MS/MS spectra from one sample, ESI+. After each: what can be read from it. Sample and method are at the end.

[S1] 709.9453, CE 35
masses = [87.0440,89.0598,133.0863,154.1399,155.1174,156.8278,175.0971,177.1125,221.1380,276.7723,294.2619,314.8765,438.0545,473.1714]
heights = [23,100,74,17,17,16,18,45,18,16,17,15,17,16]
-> No confident match or formula. The spectrum may be mixed. Elutes at 434 s.

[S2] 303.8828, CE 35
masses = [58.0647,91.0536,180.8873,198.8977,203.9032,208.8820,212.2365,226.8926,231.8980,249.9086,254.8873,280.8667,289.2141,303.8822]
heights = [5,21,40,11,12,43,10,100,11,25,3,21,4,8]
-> Likely inorganic or metal-containing ion. Estimated probability 0.80. Elutes at 435 s.

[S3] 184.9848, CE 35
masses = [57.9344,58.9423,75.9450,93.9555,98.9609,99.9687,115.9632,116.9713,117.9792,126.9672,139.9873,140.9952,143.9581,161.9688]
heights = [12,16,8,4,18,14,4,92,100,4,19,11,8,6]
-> Likely inorganic or metal-containing ion. Estimated probability 0.80. Elutes at 435 s.

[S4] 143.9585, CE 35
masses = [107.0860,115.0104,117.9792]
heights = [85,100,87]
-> Likely inorganic or metal-containing ion. A better scan would help confirm this. Estimated probability 0.78. Elutes at 436 s.

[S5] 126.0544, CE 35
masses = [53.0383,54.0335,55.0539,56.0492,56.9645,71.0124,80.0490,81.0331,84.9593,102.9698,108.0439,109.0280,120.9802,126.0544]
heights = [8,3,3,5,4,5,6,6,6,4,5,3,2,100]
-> Likely formula C6H7NO2 ([M+H]+, ion C6H8NO2+). Estimated probability 0.79. Elutes at 436 s.
Structure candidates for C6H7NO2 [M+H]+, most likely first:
- 7-methyl-4H-1,4-oxazepin-5-one, CC1=CC(=O)NC=CO1: 0.09
- 2-methyl-4H-1,4-oxazepin-5-one, CC1=CNC(=O)C=CO1: 0.06
- Cc1occc(=O)c1N (in silico): 0.04
- 2-methyl-1,4-oxazepin-6-ol, CC1=CN=CC(O)=CO1: 0.03
- Cc1c(N)occc1=O (in silico): 0.03
- other: 0.75
Assigned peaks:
- 53.0383 C4H5+ (C2H3NO2 lost)
- 54.0335 C3H4N+ (C3H4O2 lost)
- 55.0539 C4H7+ (C2HNO2 lost)
- 56.0492 C3H6N+ (C3H2O2 lost)
- 71.0124 C3H3O2+ (C3H5N lost)
- 80.0490 C5H6N+ (CH2O2 lost)
- 81.0331 C5H5O+ (CH3NO lost)
- 108.0439 C6H6NO+ (H2O lost)
- 109.0280 C6H5O2+ (NH3 lost)
- 126.0544 C6H8NO2+ precursor

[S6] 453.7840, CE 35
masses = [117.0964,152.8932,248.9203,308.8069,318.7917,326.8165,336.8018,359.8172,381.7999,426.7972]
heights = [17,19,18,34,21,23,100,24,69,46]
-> Likely inorganic or metal-containing ion. Estimated probability 0.80. Elutes at 436 s.

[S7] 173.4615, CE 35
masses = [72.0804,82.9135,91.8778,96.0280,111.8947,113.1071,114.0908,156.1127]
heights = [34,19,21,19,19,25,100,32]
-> No annotation. Elutes at 436 s.

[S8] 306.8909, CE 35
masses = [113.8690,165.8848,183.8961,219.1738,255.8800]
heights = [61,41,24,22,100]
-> Likely inorganic or metal-containing ion. Estimated probability 0.80. Elutes at 437 s.

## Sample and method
Sample origin: Homo sapiens
Acquired on: Obitrap ID-X Tribrid
This injection: clinical group: deceased body donor; method: HILIC, positive ESI, metabolomics; material: tibial bone; decomposition stage: Fresh; time: 2-10 days (fresh, pre-placement)
Study: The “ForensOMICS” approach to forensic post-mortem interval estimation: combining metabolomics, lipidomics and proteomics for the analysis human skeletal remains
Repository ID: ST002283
